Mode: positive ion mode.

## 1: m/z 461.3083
81.0692; 1 <C6H9+>
95.0850; 1 <C7H11+>
107.0846; 1 <C8H11+>
109.1008; 1 <C8H13+>
121.0638; 1 <C8H9O+>
121.1002; 1 <C9H13+>
123.0795; 1 <C8H11O+>
123.1159; 1 <C9H15+>
133.1006; 1 <C10H13+>
135.1159; 1 <C10H15+>
137.0954; 1 <C9H13O+>
145.1016; 1 <C11H13+>
149.0947; 1 <C10H13O+>
151.0744; 1 <C9H11O2+>
163.0741; 1 <C10H11O2+>
163.1104; 1 <C11H15O+>
171.1157; 1 <C13H15+>
189.1258; 1 <C13H17O+>
191.1054; 1 <C12H15O2+>
201.1261; 1 <C14H17O+>
333.1999; 1
461.3076; 100 <C22H46NaO8+ precursor>
ID: Ion C22H46NaO8+, likely [M+Na]+ of C22H46O8; structure open. This ion alone may not settle the call. Retention time: 8.6 min.

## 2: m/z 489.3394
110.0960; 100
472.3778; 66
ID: Tentative composition C29H46NO5+. The selected precursor is its M+1 isotope peak. Retention time: 8.0 min.

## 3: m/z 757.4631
70.0579; 1
155.1063; 1
200.8047; 1
224.8360; 2
235.7373; 1
243.2611; 1
270.1130; 1
280.0439; 1
294.2847; 1
388.2522; 2
398.1624; 1
441.9724; 2
661.4089; 2
668.6754; 2
679.4301; 15 <C40H59N2O7+ (loss of C2H6O3)>
697.4395; 49 <C40H61N2O8+ (loss of C2H4O2)>
698.4451; 6
702.3297; 2
739.4466; 17
740.4393; 3
748.9057; 2
757.4615; 100 <C42H65N2O10+ precursor>
ID: Ion C42H65N2O10+, likely [M+H]+ of C42H64N2O10; structure open. Retention time: 8.3 min.
Possible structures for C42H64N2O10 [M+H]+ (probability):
- CNCCNCC1(O)C2OC(=O)C=C2C2C(CC3(O)C2(C)CCC2C3(O)CC3CC(C(C)C4CCCC4)CCC4C(O)CCC2(C=O)C34OC(C)=O)C1O (in silico), p=5%
- CNCCNCC1(O)C2OC(=O)C=C2C2C(CC3(OC(C)=O)C2(C)CCC2C3(O)CC3CC(C(C)C4CCCC4)CCC4C(O)CCC2(C=O)C34O)C1O (in silico), p=3%
- CNCCNCC1(O)C2OC(=O)C=C2C2C(CC3(O)C2(C)CCC2C3(O)CC3CC(C(C)C4CCCC4)CCC4C(OC(C)=O)CCC2(C=O)C34O)C1O (in silico), p=3%
- something else, p=89%

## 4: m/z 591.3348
447.2909; 7 <C21H44NaO8+>
519.3123; 79 <C24H48NaO10+ (loss of C3H4O2)>
520.3167; 8
591.3338; 100 <C27H52NaO12+ precursor>
ID: Ion C27H52NaO12+, likely [M+Na]+ of C27H52O12; structure open. This ion alone may not settle the call. Retention time: 7.7 min.

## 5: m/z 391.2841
109.1004; 11 <C8H13+>
121.1011; 9 <C9H13+>
135.1162; 11 <C10H15+>
145.1011; 8 <C11H13+>
147.1162; 14 <C11H15+>
149.0233; 29 <C8H5O3+>
159.1169; 10 <C12H15+>
161.1329; 10 <C12H17+>
199.1480; 8 <C15H19+>
201.1634; 9 <C15H21+>
215.1781; 20 <C16H23+>
245.1526; 12 <C16H21O2+>
247.1693; 9 <C16H23O2+>
255.1743; 10
309.2572; 48 <C23H33+ (loss of CH6O4)>
319.2402; 14 <C24H31+ (loss of H8O4)>
327.2670; 78 <C23H35O+ (loss of CH2O2 + H2O)>
337.2511; 42 <C24H33O+ (loss of 3 H2O)>
355.1888; 13
355.2632; 100
373.2068; 10
373.2741; 30
ID: Tentatively 12-Ketolithocholic acid, CC(CCC(=O)O)C1CCC2C3CCC4CC(O)CCC4(C)C3CC(=O)C12C (C24H38O4, [M+H]+). Retention time: 8.1 min.
Possible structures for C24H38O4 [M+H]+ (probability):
- 12-Ketolithocholic acid, CC(CCC(=O)O)C1CCC2C3CCC4CC(O)CCC4(C)C3CC(=O)C12C, p=58%
- 3a,7k-chenodeoxy-cholic-acid, CC(CCC(=O)O)C1CCC2C3C(=O)CC4CC(O)CCC4(C)C3CCC12C, p=4%
- 3beta-Hydroxy-11-oxo-5beta-cholan-24-oic Acid, CC(CCC(=O)O)C1CCC2C3CCC4CC(O)CCC4(C)C3C(=O)CC12C, p=4%
- 7beta-Hydroxy-12-oxo-5beta-cholan-24-oic Acid, CC(CCC(=O)O)C1CCC2C3C(O)CC4CCCCC4(C)C3CC(=O)C12C, p=3%
- something else, p=31%

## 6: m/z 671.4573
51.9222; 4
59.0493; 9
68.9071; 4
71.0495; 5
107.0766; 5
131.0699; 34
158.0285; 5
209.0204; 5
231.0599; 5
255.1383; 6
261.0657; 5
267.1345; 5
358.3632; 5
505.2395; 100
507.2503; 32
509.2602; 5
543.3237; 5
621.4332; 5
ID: Ion formula C33H67O13+; adduct and structure open. This ion alone may not settle the call. Some main peaks are unassigned, so the spectrum may be mixed. Retention time: 8.7 min.

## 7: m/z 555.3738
59.0488; 28 <C3H7O+>
85.0646; 2
103.0750; 16 <C5H11O2+>
107.0852; 2
115.0752; 2
117.0904; 7 <C6H13O2+>
119.0851; 2
121.1004; 1
131.0699; 100 <C6H11O3+>
147.0803; 1
149.0964; 2
156.1011; 2
163.1121; 2
184.0087; 1
312.2168; 4
313.2190; 3
481.3683; 2
501.3727; 1
518.3781; 2
519.3871; 6
536.3915; 3
537.3961; 9
ID: Ion C27H55O11+, likely [M+H]+ of C27H54O11; structure open. This scan alone may not settle the call. Retention time: 7.8 min.
Possible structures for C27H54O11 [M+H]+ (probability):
- CC(O)COC(C)COC(C)COC(C)COC(C)COC(C)COC(C)COC(C)COC(C)C(=O)O (in silico), p=10%
- CC(O)COC(C)COC(C)COC(C)C(=O)OC(C)COC(C)COC(C)COC(C)COC(C)CO, p=6%
- CC(O)COC(C)COC(C)COC(C)COC(C)COC(C)COC(C)COC(C)COCCC(=O)O, p=5%
- something else, p=79%

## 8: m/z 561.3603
89.0596; 21 <C4H9O2+>
133.0855; 19 <C6H13O3+>
503.3183; 100
504.3186; 27
543.3184; 41
ID: Tentative composition C27H54NaO10+. Retention time: 8.0 min.

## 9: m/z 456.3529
71.0852; 28 <C5H11+>
73.0649; 12 <C4H9O+>
89.0592; 100 <C4H9O2+>
93.0692; 9 <C7H9+>
95.0853; 12 <C7H11+>
109.1016; 10 <C8H13+>
118.0862; 12
133.0855; 82 <C6H13O3+>
137.0963; 11 <C9H13O+>
143.9167; 8
147.1169; 11 <C11H15+>
151.0749; 7 <C9H11O2+>
156.0310; 7
177.1123; 23 <C8H17O4+>
187.1122; 12
201.1848; 13 <C12H25O2+>
212.1063; 7
283.1719; 11
339.2678; 10
361.8947; 7
367.3951; 9
438.2273; 14
ID: Ion C22H50NO8+, likely [M+NH4]+ of C22H46O8; structure open. Class: Organooxygen compounds. This scan alone may not settle the call. Retention time: 8.6 min.
Possible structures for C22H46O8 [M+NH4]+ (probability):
- CCCCCCCCOCCOCCOCCOCCOCCOCCOCCO, p=43%
- CCCCC(CC)COCCOCCOCCOCCOCCOCCOCCO, p=8%
- something else, p=49%

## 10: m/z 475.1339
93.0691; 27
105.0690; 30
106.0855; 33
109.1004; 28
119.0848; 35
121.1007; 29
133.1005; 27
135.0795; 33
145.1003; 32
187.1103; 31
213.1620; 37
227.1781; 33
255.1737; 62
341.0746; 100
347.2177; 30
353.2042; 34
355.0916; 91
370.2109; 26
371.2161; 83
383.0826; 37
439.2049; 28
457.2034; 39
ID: Fragments with one fitting formula: 145.1003 C11H13+, 135.0795 C9H11O+, 133.1005 C10H13+, 121.1007 C9H13+, 119.0848 C9H11+, 109.1004 C8H13+, 106.0855 C4H12NO2+, 105.0690 C8H9+, 93.0691 C7H9+. Retention time: 7.9 min.

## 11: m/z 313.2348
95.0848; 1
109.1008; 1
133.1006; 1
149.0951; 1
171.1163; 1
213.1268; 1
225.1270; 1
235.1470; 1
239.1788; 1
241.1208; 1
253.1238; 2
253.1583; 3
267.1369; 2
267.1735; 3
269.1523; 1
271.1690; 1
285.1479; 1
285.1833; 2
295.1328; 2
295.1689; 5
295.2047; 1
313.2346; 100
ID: Fragments with one fitting formula: 109.1008 C8H13+, 95.0848 C7H11+. Retention time: 7.8 min.

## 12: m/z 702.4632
59.0488; 21 <C3H7O+>
89.0593; 1
101.0957; 1
103.0749; 12 <C5H11O2+>
115.0752; 1
117.0907; 7 <C6H13O2+>
131.0698; 100 <C6H11O3+>
133.0855; 1
149.0804; 1
175.1328; 3
183.1728; 2
189.1118; 4
219.1590; 1
ID: Ion C33H68NO14+, likely [M+NH4]+ of C33H64O14; structure open. Class: Carboxylic acids and derivatives. Retention time: 8.6 min.

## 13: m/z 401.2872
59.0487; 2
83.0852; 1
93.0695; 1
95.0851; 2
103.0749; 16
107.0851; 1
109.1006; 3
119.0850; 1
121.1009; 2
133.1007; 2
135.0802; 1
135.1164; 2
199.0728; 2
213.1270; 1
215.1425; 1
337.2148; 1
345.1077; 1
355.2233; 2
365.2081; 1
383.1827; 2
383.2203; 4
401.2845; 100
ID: Fragments with one fitting formula: 135.1164 C10H15+, 135.0802 C9H11O+, 133.1007 C10H13+, 121.1009 C9H13+, 119.0850 C9H11+, 109.1006 C8H13+, 107.0851 C8H11+, 103.0749 C5H11O2+, 95.0851 C7H11+, 93.0695 C7H9+, 83.0852 C6H11+, 59.0487 C3H7O+. Retention time: 8.4 min.

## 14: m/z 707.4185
121.1011; 1
124.0573; 1
135.0798; 1
147.1162; 1
151.0755; 1
161.0960; 1
184.0726; 1
189.1272; 1
207.1380; 1
343.1308; 1
345.1880; 2
403.2298; 2
443.2586; 1
563.3747; 7 <C27H56NaO10+>
564.3762; 1
635.3949; 62 <C30H60NaO12+ (loss of C3H4O2)>
636.3989; 18
689.4216; 1
707.4171; 100 <C33H64NaO14+ precursor>
ID: Ion C33H64NaO14+, likely [M+Na]+ of C33H64O14; structure open. Class: Carboxylic acids and derivatives. This ion alone may not settle the call. Retention time: 8.6 min.

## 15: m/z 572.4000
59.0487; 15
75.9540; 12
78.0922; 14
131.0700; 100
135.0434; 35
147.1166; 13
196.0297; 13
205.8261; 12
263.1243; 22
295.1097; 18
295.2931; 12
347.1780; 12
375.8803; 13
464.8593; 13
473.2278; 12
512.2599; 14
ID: Ion formula C27H58NO11+; adduct and structure open. This scan alone may not settle the call. Retention time: 7.8 min.

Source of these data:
Source given for the study: environmental samples
MS platform: LTQ Orbitrap Elite
Preparation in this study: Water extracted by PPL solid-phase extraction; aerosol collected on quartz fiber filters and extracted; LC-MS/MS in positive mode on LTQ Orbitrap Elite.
Site: Border Field
Latitude and longitude as deposited: 32.54 N, 117.13 W
Material: seawater or river water
Extract: PPL solid-phase extraction
Method: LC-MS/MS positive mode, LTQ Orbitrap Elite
Setting: surf zone
Data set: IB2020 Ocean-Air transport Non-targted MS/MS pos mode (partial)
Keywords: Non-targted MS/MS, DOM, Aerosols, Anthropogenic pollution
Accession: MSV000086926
